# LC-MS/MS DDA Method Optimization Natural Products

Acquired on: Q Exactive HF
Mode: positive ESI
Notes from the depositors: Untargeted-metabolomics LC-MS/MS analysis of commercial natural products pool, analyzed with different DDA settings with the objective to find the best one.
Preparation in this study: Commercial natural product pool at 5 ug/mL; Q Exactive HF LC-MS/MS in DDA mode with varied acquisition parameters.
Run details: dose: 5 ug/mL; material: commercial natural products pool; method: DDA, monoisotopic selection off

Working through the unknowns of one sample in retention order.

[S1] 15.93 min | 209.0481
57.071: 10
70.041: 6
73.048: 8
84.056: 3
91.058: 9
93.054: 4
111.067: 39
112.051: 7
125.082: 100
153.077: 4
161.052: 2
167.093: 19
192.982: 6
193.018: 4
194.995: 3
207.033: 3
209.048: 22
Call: Reads as metal adduct ion. A better scan would help confirm this.

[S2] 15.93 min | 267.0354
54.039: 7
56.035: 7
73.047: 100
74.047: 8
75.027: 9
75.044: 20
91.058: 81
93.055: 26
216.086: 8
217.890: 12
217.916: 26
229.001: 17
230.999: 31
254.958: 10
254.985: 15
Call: Reads as metal adduct ion.

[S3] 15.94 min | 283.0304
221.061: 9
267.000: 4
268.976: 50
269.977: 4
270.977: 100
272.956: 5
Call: Reads as inorganic or metal-containing ion.

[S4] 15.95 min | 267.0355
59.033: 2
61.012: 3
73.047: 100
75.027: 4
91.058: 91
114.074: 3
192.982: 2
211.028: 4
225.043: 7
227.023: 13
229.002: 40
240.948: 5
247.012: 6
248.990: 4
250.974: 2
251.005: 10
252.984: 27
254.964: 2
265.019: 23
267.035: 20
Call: Reads as metal adduct ion. A better scan would help confirm this.

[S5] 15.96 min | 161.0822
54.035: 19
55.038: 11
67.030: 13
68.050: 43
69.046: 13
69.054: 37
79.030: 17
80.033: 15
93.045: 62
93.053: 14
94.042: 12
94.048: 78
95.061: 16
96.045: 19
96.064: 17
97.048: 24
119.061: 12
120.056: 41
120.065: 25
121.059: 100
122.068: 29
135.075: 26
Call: Best ion formula, uncertain: C8H9N4+. Some main peaks are unassigned, so the spectrum may be mixed.

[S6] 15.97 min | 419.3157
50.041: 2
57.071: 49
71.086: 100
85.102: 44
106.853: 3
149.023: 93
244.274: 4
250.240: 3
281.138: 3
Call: Likely formula C26H42O4 ([M+H]+, ion C26H43O4+). Class: Benzene and substituted derivatives.
Fragment ions: 57.071: C4H9+ | 71.086: C5H11+ | 85.102: C6H13+ | 149.023: C8H5O3+
Ranked candidates for C26H42O4 [M+H]+: Diisononyl phthalate, CC(C)CCCCCCOC(=O)c1ccccc1C(=O)OCCCCCCC(C)C (0.30) | Bis(3,5,5-trimethylhexyl) phthalate, CC(CCOC(=O)c1ccccc1C(=O)OCCC(C)CC(C)(C)C)CC(C)(C)C (0.05) | bis(2,4-dimethylheptyl) benzene-1,2-dicarboxylate, CCCC(C)CC(C)COC(=O)c1ccccc1C(=O)OCC(C)CC(C)CCC (0.03) | something else (0.62)

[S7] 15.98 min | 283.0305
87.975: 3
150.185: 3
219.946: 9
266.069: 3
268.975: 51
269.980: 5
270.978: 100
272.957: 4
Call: Reads as inorganic or metal-containing ion.

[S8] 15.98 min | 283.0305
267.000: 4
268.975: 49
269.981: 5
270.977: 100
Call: Reads as inorganic or metal-containing ion.

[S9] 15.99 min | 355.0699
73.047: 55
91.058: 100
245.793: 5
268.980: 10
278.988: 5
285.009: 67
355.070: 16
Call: Reads as siloxane background ion.

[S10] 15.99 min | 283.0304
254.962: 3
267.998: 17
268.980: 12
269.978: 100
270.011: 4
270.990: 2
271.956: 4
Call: Reads as inorganic or metal-containing ion. A better scan would help confirm this.

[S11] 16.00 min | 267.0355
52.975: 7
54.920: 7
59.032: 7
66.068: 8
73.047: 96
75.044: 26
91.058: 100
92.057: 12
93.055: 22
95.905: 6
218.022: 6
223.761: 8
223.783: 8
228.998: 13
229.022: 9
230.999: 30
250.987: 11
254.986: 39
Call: Reads as metal adduct ion.

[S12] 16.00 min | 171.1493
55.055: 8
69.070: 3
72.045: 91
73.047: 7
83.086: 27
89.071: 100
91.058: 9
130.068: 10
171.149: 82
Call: Likely formula C9H18N2O ([M+H]+, ion C9H19N2O+).
Fragment ions: 55.055: C4H7+ | 72.045: C3H6NO+ (loss of C6H13N) | 83.086: C6H11+ (loss of C3H8N2O) | 89.071: C3H9N2O+ (loss of C6H10) | 171.149: precursor
Ranked candidates for C9H18N2O [M+H]+: 3-Cyclohexyl-1,1-dimethylurea, CN(C)C(=O)NC1CCCCC1 (0.15) | something else (0.85)

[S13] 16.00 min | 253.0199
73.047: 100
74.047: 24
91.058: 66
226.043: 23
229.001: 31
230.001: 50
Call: Probably not a sample metabolite as such: iron adduct ion, FeC7H17O4S+. A better scan would help confirm this.
